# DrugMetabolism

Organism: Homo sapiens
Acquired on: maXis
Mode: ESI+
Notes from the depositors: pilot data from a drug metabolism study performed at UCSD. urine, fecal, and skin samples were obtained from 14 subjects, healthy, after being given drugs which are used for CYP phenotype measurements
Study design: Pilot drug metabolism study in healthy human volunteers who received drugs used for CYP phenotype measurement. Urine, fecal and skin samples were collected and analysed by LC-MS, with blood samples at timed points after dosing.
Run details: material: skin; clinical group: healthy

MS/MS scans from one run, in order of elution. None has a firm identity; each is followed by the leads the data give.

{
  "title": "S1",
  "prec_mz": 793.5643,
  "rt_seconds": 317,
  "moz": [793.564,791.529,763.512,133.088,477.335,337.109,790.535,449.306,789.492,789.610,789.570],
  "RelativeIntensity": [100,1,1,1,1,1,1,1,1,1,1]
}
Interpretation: Tentative composition C44H83NaO8P+. Another ion of the same compound would help confirm this.

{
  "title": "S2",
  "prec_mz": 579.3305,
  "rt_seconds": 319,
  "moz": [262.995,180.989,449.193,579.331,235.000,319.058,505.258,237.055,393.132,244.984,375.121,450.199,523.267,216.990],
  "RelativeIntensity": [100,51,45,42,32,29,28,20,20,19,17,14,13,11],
  "label": ["","C4H6O6P+","C20H34O9P+ loss of C8H18O","C28H52O10P+ precursor","","","C24H42O9P+ loss of C4H10O","C15H9O3+","C16H26O9P+ loss of C12H26O","C8H6O7P+","","","C24H44O10P+ loss of C4H8","C7H6O6P+"]
}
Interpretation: Tentative composition C28H52O10P+. (p = 0.67)

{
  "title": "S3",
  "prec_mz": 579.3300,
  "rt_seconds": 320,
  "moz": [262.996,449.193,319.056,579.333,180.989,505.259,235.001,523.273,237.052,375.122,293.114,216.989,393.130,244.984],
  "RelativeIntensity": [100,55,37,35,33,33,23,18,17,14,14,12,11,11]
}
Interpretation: Tentative composition C28H52O10P+.

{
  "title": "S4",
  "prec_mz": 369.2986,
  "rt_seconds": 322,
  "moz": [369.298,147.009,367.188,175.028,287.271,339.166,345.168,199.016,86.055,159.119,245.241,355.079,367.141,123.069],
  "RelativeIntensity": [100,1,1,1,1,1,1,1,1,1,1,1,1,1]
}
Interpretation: Tentative composition C20H42NaO4+. Another ion of the same compound would help confirm this.

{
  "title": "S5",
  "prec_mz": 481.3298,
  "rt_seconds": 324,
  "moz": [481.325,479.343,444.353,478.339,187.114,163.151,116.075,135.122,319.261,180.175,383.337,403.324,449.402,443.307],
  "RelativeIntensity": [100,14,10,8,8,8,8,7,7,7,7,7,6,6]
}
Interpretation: Tentative composition C29H46NaO4+. Another ion of the same compound would help confirm this.

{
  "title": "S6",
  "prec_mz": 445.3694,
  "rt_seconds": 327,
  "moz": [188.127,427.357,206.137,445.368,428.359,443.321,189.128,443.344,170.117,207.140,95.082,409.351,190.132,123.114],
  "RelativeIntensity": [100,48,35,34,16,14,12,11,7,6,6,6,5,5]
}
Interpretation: The ion is C29H49O3+. This scan alone may not settle the call. Much of the strong signal is not assigned to this ion.

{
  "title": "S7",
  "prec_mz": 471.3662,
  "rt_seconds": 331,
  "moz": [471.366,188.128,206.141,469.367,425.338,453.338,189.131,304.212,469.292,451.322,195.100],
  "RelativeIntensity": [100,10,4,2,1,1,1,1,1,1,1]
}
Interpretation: Tentative composition C25H52NaO6+. Another ion of the same compound would help confirm this.

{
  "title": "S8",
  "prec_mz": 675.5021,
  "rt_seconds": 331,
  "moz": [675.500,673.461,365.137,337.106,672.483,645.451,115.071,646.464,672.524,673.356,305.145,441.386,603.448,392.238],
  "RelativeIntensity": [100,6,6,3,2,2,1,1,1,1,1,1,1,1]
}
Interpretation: Tentative composition C35H72NaO10+. Another ion of the same compound would help confirm this.

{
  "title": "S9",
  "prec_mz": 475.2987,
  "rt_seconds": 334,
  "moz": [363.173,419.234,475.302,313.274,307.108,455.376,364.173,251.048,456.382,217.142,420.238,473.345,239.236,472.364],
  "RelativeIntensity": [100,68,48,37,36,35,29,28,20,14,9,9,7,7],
  "label": ["C20H28O4P+ loss of C8H16","C24H36O4P+ loss of C4H8","","","C16H20O4P+ loss of C12H24","","","","","","","","C16H31O+",""]
}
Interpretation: [M+H]+ of C28H43O4P; best candidate, uncertain: bis(2,4-ditert-butylphenyl) hydrogen phosphate, CC(C)(C)c1ccc(OP(=O)(O)Oc2ccc(C(C)(C)C)cc2C(C)(C)C)c(C(C)(C)C)c1. This scan alone may not settle the call. (p = 0.53).
Candidates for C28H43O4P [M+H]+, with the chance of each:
- bis(2,4-ditert-butylphenyl) hydrogen phosphate, CC(C)(C)c1ccc(OP(=O)(O)Oc2ccc(C(C)(C)C)cc2C(C)(C)C)c(C(C)(C)C)c1 (0.53)
- bis(3,5-ditert-butylphenyl) hydrogen phosphate, CC(C)(C)c1cc(OP(=O)(O)Oc2cc(C(C)(C)C)cc(C(C)(C)C)c2)cc(C(C)(C)C)c1 (0.03)
- none of these (0.44)

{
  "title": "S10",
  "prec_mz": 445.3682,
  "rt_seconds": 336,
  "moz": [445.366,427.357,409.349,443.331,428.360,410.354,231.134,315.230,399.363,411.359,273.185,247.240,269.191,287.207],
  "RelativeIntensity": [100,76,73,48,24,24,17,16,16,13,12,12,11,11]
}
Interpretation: Tentative composition C29H49O3+.

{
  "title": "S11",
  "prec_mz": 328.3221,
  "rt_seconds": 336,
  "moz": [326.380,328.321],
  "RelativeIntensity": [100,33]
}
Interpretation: Tentative composition C20H42NO2+. Much of the strong signal is not assigned to this ion.

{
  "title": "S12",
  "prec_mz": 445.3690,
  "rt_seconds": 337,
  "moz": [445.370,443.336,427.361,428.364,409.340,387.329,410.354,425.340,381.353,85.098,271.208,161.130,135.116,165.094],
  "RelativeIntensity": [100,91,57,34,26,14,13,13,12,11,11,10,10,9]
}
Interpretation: The ion is C29H49O3+. This scan alone may not settle the call.

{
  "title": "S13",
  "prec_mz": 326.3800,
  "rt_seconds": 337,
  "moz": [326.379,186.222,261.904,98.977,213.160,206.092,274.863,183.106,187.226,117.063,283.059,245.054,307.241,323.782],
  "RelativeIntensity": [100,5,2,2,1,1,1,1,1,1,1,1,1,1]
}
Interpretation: [M]+ of C22H48N; a weak lead is Didecyl-dimethylammonium, CCCCCCCCCC[N+](C)(C)CCCCCCCCCC or something close to it.

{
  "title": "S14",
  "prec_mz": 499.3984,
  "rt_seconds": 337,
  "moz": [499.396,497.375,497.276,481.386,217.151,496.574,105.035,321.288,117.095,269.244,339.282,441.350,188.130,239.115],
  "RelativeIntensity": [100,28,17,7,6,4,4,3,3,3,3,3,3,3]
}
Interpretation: Tentative composition C29H55O6+. This scan alone may not settle the call.

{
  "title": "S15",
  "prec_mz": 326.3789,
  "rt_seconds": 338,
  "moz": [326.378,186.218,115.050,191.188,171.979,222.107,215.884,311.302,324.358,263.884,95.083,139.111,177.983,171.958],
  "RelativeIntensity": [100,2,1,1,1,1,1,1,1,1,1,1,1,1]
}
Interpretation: Tentative composition C22H48N+. This scan alone may not settle the call.

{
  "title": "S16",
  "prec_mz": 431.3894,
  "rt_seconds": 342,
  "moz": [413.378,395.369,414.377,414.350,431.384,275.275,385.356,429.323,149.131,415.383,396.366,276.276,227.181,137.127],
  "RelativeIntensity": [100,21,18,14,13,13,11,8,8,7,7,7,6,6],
  "label": ["C29H49O+ loss of H2O","C29H47+ loss of 2 H2O","","","C29H51O2+ precursor","","","","C11H17+","","","","",""]
}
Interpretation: Tentative composition C29H51O2+. (p = 0.80)

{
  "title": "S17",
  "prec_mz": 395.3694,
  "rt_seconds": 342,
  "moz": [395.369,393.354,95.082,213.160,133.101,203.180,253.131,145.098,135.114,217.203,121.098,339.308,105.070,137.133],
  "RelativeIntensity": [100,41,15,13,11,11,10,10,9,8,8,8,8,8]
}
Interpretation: Tentative composition C29H47+. This scan alone may not settle the call.

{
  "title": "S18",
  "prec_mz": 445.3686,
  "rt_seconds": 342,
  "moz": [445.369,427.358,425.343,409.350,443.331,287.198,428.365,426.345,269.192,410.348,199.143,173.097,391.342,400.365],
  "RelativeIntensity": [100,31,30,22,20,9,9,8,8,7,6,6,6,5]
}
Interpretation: Tentative composition C29H49O3+.

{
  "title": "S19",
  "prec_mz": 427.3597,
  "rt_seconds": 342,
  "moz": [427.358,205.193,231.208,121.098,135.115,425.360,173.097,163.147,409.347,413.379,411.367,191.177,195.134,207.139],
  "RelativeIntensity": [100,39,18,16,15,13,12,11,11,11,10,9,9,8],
  "label": ["C29H47O2+ precursor","C15H25+","C17H27+ loss of C12H20O2","","C10H15+","","C12H13O+","C12H19+","C29H45O+ loss of H2O","","","C14H23+","","C13H19O2+"]
}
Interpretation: Tentative composition C29H47O2+. (p = 0.57)

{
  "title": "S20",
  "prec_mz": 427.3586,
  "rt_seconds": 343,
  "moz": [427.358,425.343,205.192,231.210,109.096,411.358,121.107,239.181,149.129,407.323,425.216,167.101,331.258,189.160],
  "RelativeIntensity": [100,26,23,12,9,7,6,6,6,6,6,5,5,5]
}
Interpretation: Tentative composition C29H47O2+. This scan alone may not settle the call.

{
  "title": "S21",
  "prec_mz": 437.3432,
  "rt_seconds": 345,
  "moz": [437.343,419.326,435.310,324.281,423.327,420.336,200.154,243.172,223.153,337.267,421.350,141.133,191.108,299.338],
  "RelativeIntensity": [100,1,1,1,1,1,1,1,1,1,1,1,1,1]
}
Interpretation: Tentative composition C30H45O2+. This scan alone may not settle the call.

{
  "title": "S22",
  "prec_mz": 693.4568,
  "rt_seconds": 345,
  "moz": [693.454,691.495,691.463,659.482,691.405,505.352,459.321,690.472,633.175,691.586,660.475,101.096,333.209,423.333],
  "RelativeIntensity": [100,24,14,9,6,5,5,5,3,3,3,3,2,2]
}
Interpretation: The ion is C37H66NaO10+. Another ion of the same compound would help confirm this.

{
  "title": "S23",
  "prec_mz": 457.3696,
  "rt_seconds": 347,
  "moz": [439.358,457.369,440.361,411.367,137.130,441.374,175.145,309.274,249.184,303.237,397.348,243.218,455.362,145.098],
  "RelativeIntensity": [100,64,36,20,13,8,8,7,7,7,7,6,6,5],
  "label": ["C30H47O2+ loss of H2O","","","","","","C13H19+","","C16H25O2+","","C28H45O+ loss of C2H4O2","","",""]
}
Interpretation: Ion C30H49O3+, likely [M+H]+ of C30H48O3; structure open. (p = 0.73)

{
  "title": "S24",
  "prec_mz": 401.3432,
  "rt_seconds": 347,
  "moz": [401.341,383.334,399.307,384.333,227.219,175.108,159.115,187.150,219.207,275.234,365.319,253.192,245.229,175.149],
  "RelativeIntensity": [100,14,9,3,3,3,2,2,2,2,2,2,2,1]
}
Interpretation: The ion is C27H45O2+. This scan alone may not settle the call.

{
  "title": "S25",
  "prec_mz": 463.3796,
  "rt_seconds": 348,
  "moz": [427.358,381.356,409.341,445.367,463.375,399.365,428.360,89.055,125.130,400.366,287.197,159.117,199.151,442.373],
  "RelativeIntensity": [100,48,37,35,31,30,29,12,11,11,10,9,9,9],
  "label": ["C29H47O2+ loss of 2 H2O","","C29H45O+ loss of 3 H2O","C29H49O3+ loss of H2O","C29H51O4+ precursor","","","","","","","C12H15+","",""]
}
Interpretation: Tentative composition C29H51O4+. (p = 0.59)

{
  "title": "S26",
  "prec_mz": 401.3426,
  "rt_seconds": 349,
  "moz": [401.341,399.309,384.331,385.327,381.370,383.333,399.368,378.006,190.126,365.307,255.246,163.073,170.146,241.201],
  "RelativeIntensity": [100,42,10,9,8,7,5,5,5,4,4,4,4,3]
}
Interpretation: The ion is C27H45O2+. This scan alone may not settle the call.

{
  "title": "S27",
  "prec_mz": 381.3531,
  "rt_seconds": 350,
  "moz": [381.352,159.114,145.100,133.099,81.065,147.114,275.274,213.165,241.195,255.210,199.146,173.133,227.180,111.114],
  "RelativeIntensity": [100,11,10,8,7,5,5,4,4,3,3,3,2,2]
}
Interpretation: Tentative composition C28H45+. This scan alone may not settle the call.

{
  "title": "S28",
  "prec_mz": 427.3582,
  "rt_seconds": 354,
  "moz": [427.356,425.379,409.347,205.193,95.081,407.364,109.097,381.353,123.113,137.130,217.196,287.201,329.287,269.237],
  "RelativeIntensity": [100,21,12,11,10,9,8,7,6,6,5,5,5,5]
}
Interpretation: Tentative composition C29H47O2+.

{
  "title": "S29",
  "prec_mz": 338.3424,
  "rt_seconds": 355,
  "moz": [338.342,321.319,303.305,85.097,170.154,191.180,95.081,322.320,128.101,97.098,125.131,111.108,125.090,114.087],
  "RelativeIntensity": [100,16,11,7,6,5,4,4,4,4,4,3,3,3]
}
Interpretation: The ion is C22H44NO+.
